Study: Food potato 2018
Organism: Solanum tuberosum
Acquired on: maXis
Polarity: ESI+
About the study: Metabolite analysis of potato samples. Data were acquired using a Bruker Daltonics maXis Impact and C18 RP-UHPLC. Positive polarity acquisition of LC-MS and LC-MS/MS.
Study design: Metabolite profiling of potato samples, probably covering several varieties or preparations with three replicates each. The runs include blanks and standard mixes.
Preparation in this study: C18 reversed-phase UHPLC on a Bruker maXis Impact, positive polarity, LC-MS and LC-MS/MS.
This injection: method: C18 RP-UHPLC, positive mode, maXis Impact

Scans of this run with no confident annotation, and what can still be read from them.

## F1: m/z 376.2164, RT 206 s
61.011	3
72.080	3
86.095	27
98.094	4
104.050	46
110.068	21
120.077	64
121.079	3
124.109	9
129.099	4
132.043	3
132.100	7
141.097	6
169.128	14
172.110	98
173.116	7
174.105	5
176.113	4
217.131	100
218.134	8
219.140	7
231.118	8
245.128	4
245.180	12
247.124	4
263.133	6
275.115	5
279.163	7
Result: Small ions: 104.050 C7H6N+, 86.095 C5H12N+.

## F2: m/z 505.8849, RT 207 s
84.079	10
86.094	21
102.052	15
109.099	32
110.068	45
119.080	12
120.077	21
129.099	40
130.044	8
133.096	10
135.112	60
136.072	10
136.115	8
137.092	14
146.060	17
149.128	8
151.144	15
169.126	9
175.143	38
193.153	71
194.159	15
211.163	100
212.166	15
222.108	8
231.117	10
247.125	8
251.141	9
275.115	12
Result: Small ions: 119.080 C4H11N2O2+, 84.079 C5H10N+.

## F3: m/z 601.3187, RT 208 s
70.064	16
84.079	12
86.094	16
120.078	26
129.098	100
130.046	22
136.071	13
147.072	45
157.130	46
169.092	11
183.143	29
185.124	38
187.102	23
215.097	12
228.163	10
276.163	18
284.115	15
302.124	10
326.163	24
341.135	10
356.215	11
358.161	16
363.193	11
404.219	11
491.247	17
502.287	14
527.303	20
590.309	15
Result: Small ions: 84.079 C5H10N+, 70.064 C4H8N+.

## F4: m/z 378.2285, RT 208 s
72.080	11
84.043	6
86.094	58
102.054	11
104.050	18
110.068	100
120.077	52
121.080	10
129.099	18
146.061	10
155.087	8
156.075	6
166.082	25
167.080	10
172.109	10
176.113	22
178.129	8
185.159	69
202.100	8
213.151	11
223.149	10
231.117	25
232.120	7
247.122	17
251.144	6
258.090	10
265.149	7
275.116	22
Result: Small ions: 104.050 C7H6N+, 102.054 C4H8NO2+, 72.080 C4H10N+.

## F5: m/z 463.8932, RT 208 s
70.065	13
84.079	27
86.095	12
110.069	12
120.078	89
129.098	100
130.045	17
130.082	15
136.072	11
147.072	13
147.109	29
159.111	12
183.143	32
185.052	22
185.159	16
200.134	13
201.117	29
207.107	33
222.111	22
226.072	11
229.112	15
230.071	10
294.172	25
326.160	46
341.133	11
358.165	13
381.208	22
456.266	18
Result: Small ions: 86.095 C5H12N+, 84.079 C5H10N+, 70.065 C4H8N+.

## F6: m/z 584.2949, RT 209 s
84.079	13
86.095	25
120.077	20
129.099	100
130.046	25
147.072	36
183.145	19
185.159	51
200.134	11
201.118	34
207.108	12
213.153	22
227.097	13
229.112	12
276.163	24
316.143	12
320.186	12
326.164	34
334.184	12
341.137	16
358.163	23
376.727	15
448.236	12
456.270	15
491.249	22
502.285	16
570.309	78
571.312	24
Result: Small ions: 86.095 C5H12N+, 84.079 C5H10N+.

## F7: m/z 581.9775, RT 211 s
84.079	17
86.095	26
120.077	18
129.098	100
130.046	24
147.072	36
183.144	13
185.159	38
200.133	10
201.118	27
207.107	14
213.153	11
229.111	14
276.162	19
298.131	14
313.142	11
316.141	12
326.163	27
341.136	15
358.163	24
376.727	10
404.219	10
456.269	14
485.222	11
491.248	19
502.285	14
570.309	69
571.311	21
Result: Small ions: 86.095 C5H12N+, 84.079 C5H10N+.

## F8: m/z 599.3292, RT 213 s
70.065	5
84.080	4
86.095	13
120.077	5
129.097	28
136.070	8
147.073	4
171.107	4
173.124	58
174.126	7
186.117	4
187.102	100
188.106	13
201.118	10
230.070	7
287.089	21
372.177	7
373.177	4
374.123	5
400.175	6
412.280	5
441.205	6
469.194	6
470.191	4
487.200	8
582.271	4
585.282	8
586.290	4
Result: Small ions: 86.095 C5H12N+, 70.065 C4H8N+.

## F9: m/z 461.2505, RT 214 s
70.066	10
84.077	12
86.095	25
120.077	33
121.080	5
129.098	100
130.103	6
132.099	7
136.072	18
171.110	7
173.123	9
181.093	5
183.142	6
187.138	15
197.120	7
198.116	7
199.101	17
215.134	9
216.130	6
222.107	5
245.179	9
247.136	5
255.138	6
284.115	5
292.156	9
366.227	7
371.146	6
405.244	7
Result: Small ions: 86.095 C5H12N+, 70.066 C4H8N+.

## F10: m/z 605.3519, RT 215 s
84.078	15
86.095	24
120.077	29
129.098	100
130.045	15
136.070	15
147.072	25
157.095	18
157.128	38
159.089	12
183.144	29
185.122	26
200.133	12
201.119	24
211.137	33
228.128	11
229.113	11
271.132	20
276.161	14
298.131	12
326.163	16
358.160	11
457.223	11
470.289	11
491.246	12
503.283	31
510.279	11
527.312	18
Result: Small ions: 86.095 C5H12N+.

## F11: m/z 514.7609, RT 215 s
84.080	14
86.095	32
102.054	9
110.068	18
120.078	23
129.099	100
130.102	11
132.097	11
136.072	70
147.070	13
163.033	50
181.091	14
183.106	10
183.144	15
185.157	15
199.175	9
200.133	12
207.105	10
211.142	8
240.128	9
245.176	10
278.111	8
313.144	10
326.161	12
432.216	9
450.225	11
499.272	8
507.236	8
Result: Small ions: 102.054 C4H8NO2+, 86.095 C5H12N+, 84.080 C5H10N+.

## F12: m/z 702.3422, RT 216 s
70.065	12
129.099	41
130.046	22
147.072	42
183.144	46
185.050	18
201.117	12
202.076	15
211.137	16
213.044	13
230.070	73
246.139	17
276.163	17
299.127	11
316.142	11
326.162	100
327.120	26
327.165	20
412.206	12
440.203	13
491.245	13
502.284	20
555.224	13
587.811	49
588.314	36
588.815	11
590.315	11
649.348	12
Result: Small ions: 70.065 C4H8N+.

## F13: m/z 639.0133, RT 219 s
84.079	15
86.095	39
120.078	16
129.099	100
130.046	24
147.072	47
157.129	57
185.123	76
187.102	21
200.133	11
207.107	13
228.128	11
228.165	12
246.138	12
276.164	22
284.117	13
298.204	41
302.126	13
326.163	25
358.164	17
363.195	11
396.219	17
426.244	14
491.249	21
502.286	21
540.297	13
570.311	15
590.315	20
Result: Small ions: 84.079 C5H10N+.

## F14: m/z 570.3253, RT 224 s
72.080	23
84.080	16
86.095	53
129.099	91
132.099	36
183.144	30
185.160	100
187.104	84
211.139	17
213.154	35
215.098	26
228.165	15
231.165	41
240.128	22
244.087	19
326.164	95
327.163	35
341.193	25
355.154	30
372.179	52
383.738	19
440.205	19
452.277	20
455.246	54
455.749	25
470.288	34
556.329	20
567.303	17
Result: Small ions: 86.095 C5H12N+, 84.080 C5H10N+, 72.080 C4H10N+.

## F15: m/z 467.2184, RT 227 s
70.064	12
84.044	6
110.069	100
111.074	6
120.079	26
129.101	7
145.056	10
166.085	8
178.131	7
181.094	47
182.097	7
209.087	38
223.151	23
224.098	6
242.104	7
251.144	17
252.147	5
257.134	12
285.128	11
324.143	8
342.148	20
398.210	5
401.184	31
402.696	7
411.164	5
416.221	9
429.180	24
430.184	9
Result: Small ions: 84.044 C4H6NO+, 70.064 C4H8N+.

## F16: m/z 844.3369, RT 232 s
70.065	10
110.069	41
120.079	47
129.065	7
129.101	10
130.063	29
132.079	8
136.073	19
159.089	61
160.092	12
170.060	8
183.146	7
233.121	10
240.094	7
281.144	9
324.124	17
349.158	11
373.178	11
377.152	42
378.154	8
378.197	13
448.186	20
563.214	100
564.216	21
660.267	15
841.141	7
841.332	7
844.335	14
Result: Small ions: 70.065 C4H8N+.

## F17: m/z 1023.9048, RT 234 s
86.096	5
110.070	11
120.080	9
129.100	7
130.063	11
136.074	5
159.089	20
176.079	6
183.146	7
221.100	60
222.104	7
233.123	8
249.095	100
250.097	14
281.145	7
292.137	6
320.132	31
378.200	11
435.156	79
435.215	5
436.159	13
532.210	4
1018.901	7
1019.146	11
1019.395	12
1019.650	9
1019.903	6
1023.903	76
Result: Small ions: 86.096 C5H12N+.

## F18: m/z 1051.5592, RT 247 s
85.028	13	C4H5O2+
129.054	45	C6H9O3+
145.048	11	C6H9O4+
147.064	67	C6H11O4+
213.162	14	C16H21+
239.087	16	C19H11+
253.192	37	C19H25+
255.208	27	C19H27+
271.201	55
272.208	14
273.093	11	C19H13O2+
275.106	10	C19H15O2+
283.241	11	C21H31+
293.120	20	C12H21O8+
309.115	21	C12H21O9+
379.294	10
381.313	97	C27H41O+
382.314	32
397.306	18	C27H41O2+
399.321	100	C27H43O2+
400.325	28
415.317	58	C27H43O3+
416.320	22
417.331	25	C27H45O3+
418.335	10
885.477	17	C45H73O17+ (loss of C6H14O5)
886.483	16
887.478	11
Result: Ion C51H87O22+, likely [M+H]+ of C51H86O22; structure open. Likely class: Steroids and steroid derivatives.

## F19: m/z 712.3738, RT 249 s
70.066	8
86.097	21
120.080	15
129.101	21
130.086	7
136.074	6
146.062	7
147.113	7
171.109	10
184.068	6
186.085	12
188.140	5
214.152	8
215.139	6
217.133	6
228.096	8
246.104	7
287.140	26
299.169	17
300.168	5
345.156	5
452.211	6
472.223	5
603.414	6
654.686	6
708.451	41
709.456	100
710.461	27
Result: Small ions: 86.097 C5H12N+, 70.066 C4H8N+.
